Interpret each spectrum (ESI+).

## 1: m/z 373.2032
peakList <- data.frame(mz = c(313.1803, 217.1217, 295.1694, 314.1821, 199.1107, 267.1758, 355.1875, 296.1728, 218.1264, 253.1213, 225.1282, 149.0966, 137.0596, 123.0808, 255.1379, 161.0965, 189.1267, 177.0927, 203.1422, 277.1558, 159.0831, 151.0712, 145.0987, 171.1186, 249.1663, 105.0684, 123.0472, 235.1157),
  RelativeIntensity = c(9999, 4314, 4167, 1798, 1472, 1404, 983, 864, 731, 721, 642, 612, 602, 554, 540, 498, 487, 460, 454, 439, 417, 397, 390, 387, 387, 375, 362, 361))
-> Likely formula C22H28O5 ([M+H]+, ion C22H29O5+). RT = 9.8 min.
Peak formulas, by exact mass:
  355.1875 = C22H27O4+ loss of H2O
  313.1803 = C20H25O3+ loss of C2H4O2
  277.1558 = C20H21O+ loss of C2H8O4
  267.1758 = C19H23O+
  255.1379 = C17H19O2+
  253.1213 = C17H17O2+
  225.1282 = C16H17O+
  217.1217 = C14H17O2+
  203.1422 = C14H19O+
  199.1107 = C14H15O+
  189.1267 = C13H17O+
  177.0927 = C11H13O2+
  161.0965 = C11H13O+
  149.0966 = C10H13O+
  137.0596 = C8H9O2+
  123.0808 = C8H11O+

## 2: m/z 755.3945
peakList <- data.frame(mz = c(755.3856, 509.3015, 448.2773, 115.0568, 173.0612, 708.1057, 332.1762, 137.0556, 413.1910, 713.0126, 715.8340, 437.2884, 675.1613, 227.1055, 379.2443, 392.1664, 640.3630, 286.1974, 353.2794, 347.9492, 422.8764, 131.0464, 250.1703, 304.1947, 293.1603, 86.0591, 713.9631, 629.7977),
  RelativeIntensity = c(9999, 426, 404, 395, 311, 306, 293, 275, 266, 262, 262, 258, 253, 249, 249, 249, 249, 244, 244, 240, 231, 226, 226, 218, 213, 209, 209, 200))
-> Ion formula probably C44H55N2O9+. Another ion of the same compound would help confirm this. RT = 9.6 min.
Peak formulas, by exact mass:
  755.3856 = C44H55N2O9+ (precursor)
  640.3630 = C40H50NO6+
  293.1603 = C13H25O7+
  286.1974 = C15H28NO4+
  227.1055 = C15H15O2+
  173.0612 = C11H9O2+
  137.0556 = C3H9N2O4+
  131.0464 = C4H7N2O3+
  86.0591 = C4H8NO+

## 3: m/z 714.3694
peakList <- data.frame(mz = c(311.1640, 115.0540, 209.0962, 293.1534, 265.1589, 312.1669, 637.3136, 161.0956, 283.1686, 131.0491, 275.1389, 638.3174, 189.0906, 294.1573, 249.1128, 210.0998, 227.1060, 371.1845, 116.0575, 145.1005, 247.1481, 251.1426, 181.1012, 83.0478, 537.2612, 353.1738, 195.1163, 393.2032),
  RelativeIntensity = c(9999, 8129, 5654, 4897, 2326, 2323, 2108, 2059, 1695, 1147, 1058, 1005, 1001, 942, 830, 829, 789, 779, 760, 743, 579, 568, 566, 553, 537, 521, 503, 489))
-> Likely formula C42H48O9 ([M+NH4]+, ion C42H52NO9+). RT = 9.6 min.
Peak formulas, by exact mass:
  637.3136 = C40H45O7+ loss of C2H7NO2
  537.2612 = C35H37O5+
  393.2032 = C25H29O4+
  371.1845 = C22H27O5+
  353.1738 = C22H25O4+
  311.1640 = C20H23O3+
  293.1534 = C20H21O2+
  283.1686 = C19H23O2+
  265.1589 = C19H21O+
  251.1426 = C18H19O+
  249.1128 = C14H17O4+
  247.1481 = C19H19+
  227.1060 = C15H15O2+
  209.0962 = C15H13O+
  195.1163 = C15H15+
  189.0906 = C12H13O2+
  181.1012 = C14H13+
  161.0956 = C11H13O+
  145.1005 = C11H13+
  131.0491 = C9H7O+
  115.0540 = C9H7+
  83.0478 = C5H7O+

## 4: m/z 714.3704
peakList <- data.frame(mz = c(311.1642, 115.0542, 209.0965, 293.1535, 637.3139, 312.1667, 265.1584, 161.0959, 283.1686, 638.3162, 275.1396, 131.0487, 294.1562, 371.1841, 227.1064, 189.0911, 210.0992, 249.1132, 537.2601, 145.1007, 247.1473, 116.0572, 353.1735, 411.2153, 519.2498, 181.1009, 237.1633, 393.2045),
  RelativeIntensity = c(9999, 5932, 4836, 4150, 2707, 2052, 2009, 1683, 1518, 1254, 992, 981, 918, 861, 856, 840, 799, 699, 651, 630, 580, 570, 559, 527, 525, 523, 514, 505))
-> Likely formula C42H48O9 ([M+NH4]+, ion C42H52NO9+). RT = 9.7 min.
Peak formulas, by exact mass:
  637.3139 = C40H45O7+ loss of C2H7NO2
  537.2601 = C35H37O5+
  519.2498 = C35H35O4+
  411.2153 = C25H31O5+
  393.2045 = C25H29O4+
  371.1841 = C22H27O5+
  353.1735 = C22H25O4+
  311.1642 = C20H23O3+
  293.1535 = C20H21O2+
  283.1686 = C19H23O2+
  275.1396 = C20H19O+
  265.1584 = C19H21O+
  249.1132 = C14H17O4+
  247.1473 = C19H19+
  237.1633 = C18H21+
  227.1064 = C15H15O2+
  209.0965 = C15H13O+
  189.0911 = C12H13O2+
  181.1009 = C14H13+
  161.0959 = C11H13O+
  145.1007 = C11H13+
  131.0487 = C9H7O+
  115.0542 = C9H7+

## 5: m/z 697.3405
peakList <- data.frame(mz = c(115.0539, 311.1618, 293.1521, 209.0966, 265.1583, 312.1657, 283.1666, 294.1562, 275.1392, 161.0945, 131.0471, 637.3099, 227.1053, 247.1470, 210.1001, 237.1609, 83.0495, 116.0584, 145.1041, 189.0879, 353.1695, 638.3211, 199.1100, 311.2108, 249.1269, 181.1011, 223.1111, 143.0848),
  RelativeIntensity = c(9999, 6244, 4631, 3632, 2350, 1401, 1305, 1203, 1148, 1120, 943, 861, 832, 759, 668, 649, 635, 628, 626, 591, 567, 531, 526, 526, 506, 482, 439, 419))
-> Ion formula probably C42H49O9+. RT = 9.7 min.
Peak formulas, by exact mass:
  637.3099 = C40H45O7+ loss of C2H4O2
  311.1618 = C20H23O3+
  293.1521 = C20H21O2+
  283.1666 = C19H23O2+
  265.1583 = C19H21O+
  249.1269 = C18H17O+
  247.1470 = C19H19+
  237.1609 = C18H21+
  227.1053 = C15H15O2+
  223.1111 = C16H15O+
  209.0966 = C15H13O+
  199.1100 = C14H15O+
  181.1011 = C14H13+
  161.0945 = C11H13O+
  143.0848 = C11H11+
  131.0471 = C9H7O+
  115.0539 = C9H7+
  83.0495 = C5H7O+

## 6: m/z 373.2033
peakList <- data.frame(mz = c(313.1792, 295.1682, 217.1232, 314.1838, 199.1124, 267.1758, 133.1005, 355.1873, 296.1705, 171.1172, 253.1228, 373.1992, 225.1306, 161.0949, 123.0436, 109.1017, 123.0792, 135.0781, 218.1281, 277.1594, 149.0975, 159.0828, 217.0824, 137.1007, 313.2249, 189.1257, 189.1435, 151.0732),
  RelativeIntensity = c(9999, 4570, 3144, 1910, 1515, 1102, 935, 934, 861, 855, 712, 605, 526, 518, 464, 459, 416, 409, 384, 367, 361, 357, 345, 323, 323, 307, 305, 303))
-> Likely formula C22H28O5 ([M+H]+, ion C22H29O5+). RT = 9.8 min.
Peak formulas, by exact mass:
  373.1992 = C22H29O5+ (precursor)
  355.1873 = C22H27O4+ loss of H2O
  313.1792 = C20H25O3+ loss of C2H4O2
  267.1758 = C19H23O+
  253.1228 = C17H17O2+
  217.1232 = C14H17O2+
  199.1124 = C14H15O+
  171.1172 = C13H15+
  161.0949 = C11H13O+
  133.1005 = C10H13+
  123.0792 = C8H11O+
  123.0436 = C7H7O2+
  109.1017 = C8H13+

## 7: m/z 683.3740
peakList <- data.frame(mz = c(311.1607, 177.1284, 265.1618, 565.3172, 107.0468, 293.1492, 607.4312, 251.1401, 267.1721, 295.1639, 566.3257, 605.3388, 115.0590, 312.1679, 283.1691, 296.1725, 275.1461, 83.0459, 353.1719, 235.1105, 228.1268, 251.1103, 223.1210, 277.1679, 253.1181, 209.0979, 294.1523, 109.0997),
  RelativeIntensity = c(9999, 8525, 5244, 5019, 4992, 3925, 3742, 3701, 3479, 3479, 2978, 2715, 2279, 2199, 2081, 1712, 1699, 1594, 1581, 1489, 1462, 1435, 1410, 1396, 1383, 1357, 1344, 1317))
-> Formula candidates: C37H56NaO10+ 0.11. RT = 9.7 min

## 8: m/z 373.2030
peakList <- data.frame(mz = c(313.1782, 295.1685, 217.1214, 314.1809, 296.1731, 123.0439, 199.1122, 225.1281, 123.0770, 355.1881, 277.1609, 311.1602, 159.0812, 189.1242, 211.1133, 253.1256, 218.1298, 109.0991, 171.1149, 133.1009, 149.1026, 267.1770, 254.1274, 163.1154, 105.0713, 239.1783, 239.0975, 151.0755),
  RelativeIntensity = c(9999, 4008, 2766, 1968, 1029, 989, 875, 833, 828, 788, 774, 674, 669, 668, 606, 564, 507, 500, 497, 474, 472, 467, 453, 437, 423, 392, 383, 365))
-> Ion formula probably C22H29O5+. RT = 9.7 min.
Peak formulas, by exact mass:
  355.1881 = C22H27O4+ loss of H2O
  313.1782 = C20H25O3+ loss of C2H4O2
  311.1602 = C20H23O3+ loss of C2H6O2
  277.1609 = C20H21O+ loss of C2H8O4
  225.1281 = C16H17O+
  217.1214 = C14H17O2+
  211.1133 = C15H15O+
  199.1122 = C14H15O+
  171.1149 = C13H15+
  159.0812 = C11H11O+
  133.1009 = C10H13+
  123.0439 = C7H7O2+
  109.0991 = C8H13+
  105.0713 = C8H9+

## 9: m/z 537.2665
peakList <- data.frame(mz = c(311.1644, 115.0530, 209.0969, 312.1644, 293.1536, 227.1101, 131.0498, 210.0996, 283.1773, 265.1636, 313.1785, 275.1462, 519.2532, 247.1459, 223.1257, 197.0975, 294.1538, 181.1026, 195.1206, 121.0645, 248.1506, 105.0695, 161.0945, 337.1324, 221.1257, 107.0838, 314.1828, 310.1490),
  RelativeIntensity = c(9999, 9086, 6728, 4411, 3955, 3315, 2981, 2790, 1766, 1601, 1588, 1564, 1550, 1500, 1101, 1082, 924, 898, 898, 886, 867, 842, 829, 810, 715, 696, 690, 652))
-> Losses from the precursor: H2O to 519.2532. Formula candidates: C23H41N2O12+ 0.25. RT = 9.8 min

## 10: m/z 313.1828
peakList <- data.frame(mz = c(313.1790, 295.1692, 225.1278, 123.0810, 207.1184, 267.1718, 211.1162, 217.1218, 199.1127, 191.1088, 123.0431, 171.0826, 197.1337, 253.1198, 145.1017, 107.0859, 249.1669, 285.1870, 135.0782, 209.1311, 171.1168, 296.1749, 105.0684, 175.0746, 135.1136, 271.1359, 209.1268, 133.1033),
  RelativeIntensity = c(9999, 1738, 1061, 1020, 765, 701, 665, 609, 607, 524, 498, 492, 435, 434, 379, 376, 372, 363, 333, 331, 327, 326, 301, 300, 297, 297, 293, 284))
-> Ion formula probably C20H25O3+. RT = 9.7 min.
Peak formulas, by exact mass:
  313.1790 = C20H25O3+ (precursor)
  285.1870 = C19H25O2+ loss of CO
  267.1718 = C19H23O+ loss of CH2O2
  253.1198 = C17H17O2+ loss of C3H8O
  225.1278 = C16H17O+ loss of C4H8O2
  217.1218 = C14H17O2+ loss of C6H8O
  209.1311 = C16H17+
  207.1184 = C16H15+
  199.1127 = C14H15O+
  197.1337 = C15H17+
  175.0746 = C11H11O2+
  171.1168 = C13H15+
  145.1017 = C11H13+
  123.0810 = C8H11O+
  123.0431 = C7H7O2+
  107.0859 = C8H11+
  105.0684 = C8H9+

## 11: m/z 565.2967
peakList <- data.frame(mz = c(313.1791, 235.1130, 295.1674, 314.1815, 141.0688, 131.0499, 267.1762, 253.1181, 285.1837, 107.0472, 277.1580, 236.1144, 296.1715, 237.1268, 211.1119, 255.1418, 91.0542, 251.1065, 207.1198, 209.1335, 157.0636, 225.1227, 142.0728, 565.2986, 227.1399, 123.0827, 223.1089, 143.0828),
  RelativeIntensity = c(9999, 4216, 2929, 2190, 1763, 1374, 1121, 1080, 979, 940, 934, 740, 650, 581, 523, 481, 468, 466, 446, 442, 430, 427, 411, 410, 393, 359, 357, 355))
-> Ion formula probably C30H45O10+. RT = 9.8 min.
Peak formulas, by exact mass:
  565.2986 = C30H45O10+ (precursor)
  313.1791 = C20H25O3+
  285.1837 = C19H25O2+
  277.1580 = C20H21O+
  267.1762 = C19H23O+
  255.1418 = C10H23O7+
  251.1065 = C17H15O2+
  237.1268 = C17H17O+
  235.1130 = C17H15O+
  211.1119 = C15H15O+
  209.1335 = C16H17+
  207.1198 = C9H19O5+
  157.0636 = C11H9O+
  141.0688 = C11H9+
  131.0499 = C9H7O+
  107.0472 = C7H7O+
  91.0542 = C7H7+

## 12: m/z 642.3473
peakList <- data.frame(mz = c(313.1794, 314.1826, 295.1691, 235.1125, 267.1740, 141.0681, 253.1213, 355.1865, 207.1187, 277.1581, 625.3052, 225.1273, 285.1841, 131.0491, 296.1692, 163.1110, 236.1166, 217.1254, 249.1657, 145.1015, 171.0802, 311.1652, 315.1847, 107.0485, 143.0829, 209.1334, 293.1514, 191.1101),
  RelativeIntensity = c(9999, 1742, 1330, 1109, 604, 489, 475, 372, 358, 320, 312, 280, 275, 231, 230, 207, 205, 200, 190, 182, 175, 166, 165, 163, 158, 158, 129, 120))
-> Ion formula probably C32H52NO12+. RT = 9.8 min.
Peak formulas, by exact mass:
  313.1794 = C20H25O3+
  267.1740 = C19H23O+
  253.1213 = C17H17O2+
  235.1125 = C17H15O+
  141.0681 = C11H9+

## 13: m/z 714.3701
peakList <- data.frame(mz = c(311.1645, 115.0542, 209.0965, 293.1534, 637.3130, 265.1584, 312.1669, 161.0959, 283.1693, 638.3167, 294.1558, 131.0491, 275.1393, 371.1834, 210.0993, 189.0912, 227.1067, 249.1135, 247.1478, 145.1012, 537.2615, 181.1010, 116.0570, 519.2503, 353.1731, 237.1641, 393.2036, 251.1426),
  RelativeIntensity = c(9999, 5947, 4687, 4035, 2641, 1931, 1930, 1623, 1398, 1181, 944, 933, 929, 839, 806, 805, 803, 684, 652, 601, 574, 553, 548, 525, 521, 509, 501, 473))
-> Likely formula C42H48O9 ([M+NH4]+, ion C42H52NO9+). RT = 9.7 min.
Peak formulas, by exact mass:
  637.3130 = C40H45O7+ loss of C2H7NO2
  537.2615 = C35H37O5+
  519.2503 = C35H35O4+
  393.2036 = C25H29O4+
  371.1834 = C22H27O5+
  353.1731 = C22H25O4+
  311.1645 = C20H23O3+
  293.1534 = C20H21O2+
  283.1693 = C19H23O2+
  275.1393 = C20H19O+
  265.1584 = C19H21O+
  251.1426 = C18H19O+
  249.1135 = C14H17O4+
  247.1478 = C19H19+
  237.1641 = C18H21+
  227.1067 = C15H15O2+
  209.0965 = C15H13O+
  189.0912 = C12H13O2+
  181.1010 = C14H13+
  161.0959 = C11H13O+
  145.1012 = C11H13+
  131.0491 = C9H7O+
  115.0542 = C9H7+

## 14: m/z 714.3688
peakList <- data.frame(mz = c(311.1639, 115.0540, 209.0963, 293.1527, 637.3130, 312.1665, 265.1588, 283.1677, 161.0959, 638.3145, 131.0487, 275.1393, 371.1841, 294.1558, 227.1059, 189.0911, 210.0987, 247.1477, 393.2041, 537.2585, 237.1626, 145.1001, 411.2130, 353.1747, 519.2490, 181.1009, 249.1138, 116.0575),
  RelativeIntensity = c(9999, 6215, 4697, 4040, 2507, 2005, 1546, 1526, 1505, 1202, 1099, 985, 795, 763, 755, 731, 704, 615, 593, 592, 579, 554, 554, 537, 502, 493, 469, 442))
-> Likely formula C42H48O9 ([M+NH4]+, ion C42H52NO9+). RT = 9.6 min.
Peak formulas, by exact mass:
  637.3130 = C40H45O7+ loss of C2H7NO2
  537.2585 = C35H37O5+
  519.2490 = C35H35O4+
  411.2130 = C25H31O5+
  393.2041 = C25H29O4+
  371.1841 = C22H27O5+
  353.1747 = C22H25O4+
  311.1639 = C20H23O3+
  293.1527 = C20H21O2+
  283.1677 = C19H23O2+
  275.1393 = C20H19O+
  265.1588 = C19H21O+
  247.1477 = C19H19+
  237.1626 = C18H21+
  227.1059 = C15H15O2+
  209.0963 = C15H13O+
  189.0911 = C12H13O2+
  181.1009 = C14H13+
  161.0959 = C11H13O+
  145.1001 = C11H13+
  131.0487 = C9H7O+
  115.0540 = C9H7+

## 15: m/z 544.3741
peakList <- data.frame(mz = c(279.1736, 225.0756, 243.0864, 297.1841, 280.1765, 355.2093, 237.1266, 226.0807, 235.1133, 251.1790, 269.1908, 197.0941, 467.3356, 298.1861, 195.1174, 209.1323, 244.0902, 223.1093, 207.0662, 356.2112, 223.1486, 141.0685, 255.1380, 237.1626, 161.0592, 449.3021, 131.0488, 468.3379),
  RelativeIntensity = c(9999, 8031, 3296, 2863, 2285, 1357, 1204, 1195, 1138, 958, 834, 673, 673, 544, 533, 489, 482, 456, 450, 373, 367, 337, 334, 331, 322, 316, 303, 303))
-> Formula candidates: C29H55NO6P+ 0.32. RT = 9.8 min

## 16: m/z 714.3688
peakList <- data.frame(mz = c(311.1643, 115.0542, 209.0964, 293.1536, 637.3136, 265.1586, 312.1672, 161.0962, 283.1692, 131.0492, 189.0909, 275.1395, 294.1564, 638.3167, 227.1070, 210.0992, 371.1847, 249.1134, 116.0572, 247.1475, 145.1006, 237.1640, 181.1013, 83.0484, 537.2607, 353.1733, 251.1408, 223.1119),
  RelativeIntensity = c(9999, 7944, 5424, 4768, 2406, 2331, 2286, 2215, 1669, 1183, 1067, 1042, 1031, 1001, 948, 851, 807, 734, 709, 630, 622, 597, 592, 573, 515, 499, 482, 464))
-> Likely formula C42H48O9 ([M+NH4]+, ion C42H52NO9+). RT = 9.6 min.
Peak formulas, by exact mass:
  637.3136 = C40H45O7+ loss of C2H7NO2
  537.2607 = C35H37O5+
  371.1847 = C22H27O5+
  353.1733 = C22H25O4+
  311.1643 = C20H23O3+
  293.1536 = C20H21O2+
  283.1692 = C19H23O2+
  275.1395 = C20H19O+
  265.1586 = C19H21O+
  251.1408 = C18H19O+
  249.1134 = C14H17O4+
  247.1475 = C19H19+
  237.1640 = C18H21+
  227.1070 = C15H15O2+
  223.1119 = C16H15O+
  209.0964 = C15H13O+
  189.0909 = C12H13O2+
  181.1013 = C14H13+
  161.0962 = C11H13O+
  145.1006 = C11H13+
  131.0492 = C9H7O+
  115.0542 = C9H7+
  83.0484 = C5H7O+

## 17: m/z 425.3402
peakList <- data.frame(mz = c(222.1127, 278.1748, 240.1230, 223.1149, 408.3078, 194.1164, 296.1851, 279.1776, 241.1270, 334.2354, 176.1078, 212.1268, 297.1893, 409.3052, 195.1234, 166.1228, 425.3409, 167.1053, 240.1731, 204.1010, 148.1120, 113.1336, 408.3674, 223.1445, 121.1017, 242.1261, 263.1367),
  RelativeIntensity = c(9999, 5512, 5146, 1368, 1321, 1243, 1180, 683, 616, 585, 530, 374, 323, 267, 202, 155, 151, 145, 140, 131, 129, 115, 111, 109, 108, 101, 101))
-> Ion formula probably C29H45O2+. This scan alone may not settle the call. Some main peaks are unassigned, so the spectrum may be mixed. RT = 9.8 min

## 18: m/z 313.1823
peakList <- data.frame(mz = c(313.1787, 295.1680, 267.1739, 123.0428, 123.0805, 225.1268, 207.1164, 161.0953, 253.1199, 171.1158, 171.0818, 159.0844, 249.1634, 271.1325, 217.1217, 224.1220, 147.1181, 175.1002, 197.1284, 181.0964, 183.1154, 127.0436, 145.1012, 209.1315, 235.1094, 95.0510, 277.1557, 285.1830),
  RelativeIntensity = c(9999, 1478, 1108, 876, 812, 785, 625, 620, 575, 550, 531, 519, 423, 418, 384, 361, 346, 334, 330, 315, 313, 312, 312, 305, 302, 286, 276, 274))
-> Likely formula C20H24O3 ([M+H]+, ion C20H25O3+). RT = 9.6 min.
Possible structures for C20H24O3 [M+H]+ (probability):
  Triptophenolide, CC(C)c1ccc2c(c1O)CCC1C3=C(CCC21C)C(=O)OC3 (20%)
  not listed (80%)
Peak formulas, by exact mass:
  313.1787 = C20H25O3+ (precursor)
  285.1830 = C19H25O2+ loss of CO
  277.1557 = C20H21O+ loss of 2 H2O
  271.1325 = C17H19O3+ loss of C3H6
  267.1739 = C19H23O+ loss of CH2O2
  253.1199 = C17H17O2+ loss of C3H8O
  249.1634 = C19H21+ loss of CH2O2 + H2O
  235.1094 = C17H15O+ loss of C3H10O2
  225.1268 = C16H17O+ loss of C4H8O2
  217.1217 = C14H17O2+ loss of C6H8O
  209.1315 = C16H17+
  207.1164 = C16H15+
  183.1154 = C14H15+
  171.1158 = C13H15+
  171.0818 = C12H11O+
  161.0953 = C11H13O+
  147.1181 = C11H15+
  145.1012 = C11H13+
  123.0805 = C8H11O+
  123.0428 = C7H7O2+

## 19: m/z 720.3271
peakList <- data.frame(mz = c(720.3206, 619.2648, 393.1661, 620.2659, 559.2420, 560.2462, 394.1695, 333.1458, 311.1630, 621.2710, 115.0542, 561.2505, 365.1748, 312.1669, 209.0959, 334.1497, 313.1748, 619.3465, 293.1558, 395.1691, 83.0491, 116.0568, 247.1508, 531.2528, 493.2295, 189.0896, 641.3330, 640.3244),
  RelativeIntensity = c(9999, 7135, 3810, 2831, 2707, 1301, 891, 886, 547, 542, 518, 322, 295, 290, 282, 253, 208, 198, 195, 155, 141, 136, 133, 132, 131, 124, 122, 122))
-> Formula candidates: C29H54NO19+ 0.08. RT = 9.6 min

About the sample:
Organism: Euphorbia abdelkuri
Mass spectrometer: Maxis II q-TOF
Preparation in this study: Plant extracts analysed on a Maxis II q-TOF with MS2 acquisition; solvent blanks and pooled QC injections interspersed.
Data set: Various plant parts
